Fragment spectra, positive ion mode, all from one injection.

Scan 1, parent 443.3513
**top (> 60 %)** 119.0855 [C9H11+]
**high (25–60 %)** 149.0963 [C10H13O+]
**mid (5–25 %)** 57.0703 [C4H9+]	61.9015	69.0702 [C5H9+]	81.0701 [C6H9+]	85.8964	95.0856 [C7H11+]	97.1012 [C7H13+]	109.1014 [C8H13+]	121.1010 [C9H13+]	123.0416	137.0578	147.1172 [C11H15+]	152.1535	159.1172 [C12H15+]	181.0832	237.1088
Assignment: C29H47O3+; most likely C29H46O3 as [M+H]+. No structure assigned. Eluted at 364 s.
Structure candidates for C29H46O3 [M+H]+, most likely first: 7-Oxocholesteryl acetate, CC(=O)OC1CCC2(C)C(=CC(=O)C3C2CCC2(C)C(C(C)CCCC(C)C)CCC32)C1, p=0.36 | CC(=O)C1(O)CCC2(C)C(=CC(=O)C3C2CCC2(C)C(C(C)CCCC(C)C)CCC32)C1, p=0.03 | other, p=0.61

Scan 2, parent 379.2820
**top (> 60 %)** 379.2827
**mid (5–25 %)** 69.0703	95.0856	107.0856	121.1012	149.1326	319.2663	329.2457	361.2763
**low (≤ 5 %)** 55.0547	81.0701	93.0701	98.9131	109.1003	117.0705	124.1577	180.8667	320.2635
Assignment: By mass alone: 149.1326 C11H17+, 121.1012 C9H13+, 107.0856 C8H11+, 95.0856 C7H11+, 93.0701 C7H9+, 81.0701 C6H9+, 69.0703 C5H9+, 55.0547 C4H7+. Eluted at 361 s.

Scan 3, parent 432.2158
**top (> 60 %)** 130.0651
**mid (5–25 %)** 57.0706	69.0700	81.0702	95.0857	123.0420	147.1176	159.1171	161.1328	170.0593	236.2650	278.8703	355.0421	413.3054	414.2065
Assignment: Formula candidates: C19H34N3O6S+ (score 0.67, explains 62%). If right, neutral C19H33N3O6S, [M+H]+. Assuming C19H34N3O6S+: main product ions: 414.2065 C19H32N3O5S+, 161.1328 C12H17+, 159.1171 C12H15+, 147.1176 C11H15+, 130.0651 C9H8N+, 95.0857 C7H11+, 81.0702 C6H9+, 69.0700 C5H9+, 57.0706 C4H9+. Eluted at 341 s.

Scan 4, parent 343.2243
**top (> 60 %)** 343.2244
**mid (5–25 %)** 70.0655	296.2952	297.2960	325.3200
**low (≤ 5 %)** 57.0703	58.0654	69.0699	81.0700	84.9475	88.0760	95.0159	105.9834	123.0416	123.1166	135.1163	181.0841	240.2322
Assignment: By mass alone: 123.1166 C9H15+, 88.0760 C4H10NO+, 81.0700 C6H9+, 70.0655 C4H8N+, 69.0699 C5H9+, 58.0654 C3H8N+, 57.0703 C4H9+. Possible markers: 70.0655 (proline immonium). Eluted at 361 s.

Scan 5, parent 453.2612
**top (> 60 %)** 299.2573 [C18H35O3+ (loss of C3H7O5P)]
**high (25–60 %)** 95.0854 [C7H11+]	155.0104 [C3H8O5P+]
**mid (5–25 %)** 57.0340 [C3H5O+]	57.0704 [C4H9+]	69.0702 [C5H9+]	71.0858 [C5H11+]	81.0702 [C6H9+]	81.8731	83.0856 [C6H11+]	85.1016 [C6H13+]	98.9842 [H4O4P+]	109.1013 [C8H13+]	111.1168 [C8H15+]	123.0413	170.9090	210.8478	226.8381	258.7388	272.3264	300.2607	313.2737 [C19H37O3+ (loss of C2H5O5P)]	435.2527
Assignment: Tentative composition C21H42O8P+. Eluted at 363 s.

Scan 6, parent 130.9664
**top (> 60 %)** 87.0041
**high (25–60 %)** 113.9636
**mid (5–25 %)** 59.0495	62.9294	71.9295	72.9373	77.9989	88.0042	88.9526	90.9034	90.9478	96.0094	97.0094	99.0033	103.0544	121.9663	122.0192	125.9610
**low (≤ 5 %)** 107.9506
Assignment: Likely iron adduct ion: FeC2H5NO2+. Eluted at 337 s.

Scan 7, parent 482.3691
**top (> 60 %)** 57.0340 [C3H5O+]
**high (25–60 %)** 59.0496 [C3H7O+]	157.1225 [C9H17O2+]
**mid (5–25 %)** 99.0805 [C6H11O+]	101.0964 [C6H13O+]	115.0754 [C6H11O2+]	117.0909 [C6H13O2+]	215.1637 [C12H23O3+]
**low (≤ 5 %)** 81.0700 [C6H9+]	97.0648 [C6H9O+]	175.1335 [C9H19O3+]
Assignment: C24H52NO8+; most likely C24H48O8 as [M+NH4]+. No structure assigned. Eluted at 334 s.
Structure candidates for C24H48O8 [M+NH4]+, most likely first: C=CCOCC(C)OCC(C)OCC(C)OCC(C)OCC(C)OCC(C)OCC(C)O (in silico), p=0.22 | other, p=0.78

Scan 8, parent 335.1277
**top (> 60 %)** 335.1276 [C21H19O4+ precursor]
**mid (5–25 %)** 305.0805 [C19H13O4+ (loss of C2H6)]
**low (≤ 5 %)** 97.0646 [C6H9O+]	123.0803 [C8H11O+]	186.8365	321.7900
Assignment: C21H19O4+; most likely C21H18O4 as [M+H]+. No structure assigned. Eluted at 357 s.
Structure candidates for C21H18O4 [M+H]+, most likely first: Isopongaflavone, COc1cc2c(c3oc(-c4ccccc4)cc(=O)c13)C=CC(C)(C)O2, p=0.48 | other, p=0.52

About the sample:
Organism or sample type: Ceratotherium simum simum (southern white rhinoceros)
Instrument: Q Exactive
Sample metadata: material: feces; method: C18 reverse phase, positive ESI, Q Exactive; sex: male; health: healthy; extract: methanol-water (1:1)
Title: SD Zoo - Rhino fecal samples 2019
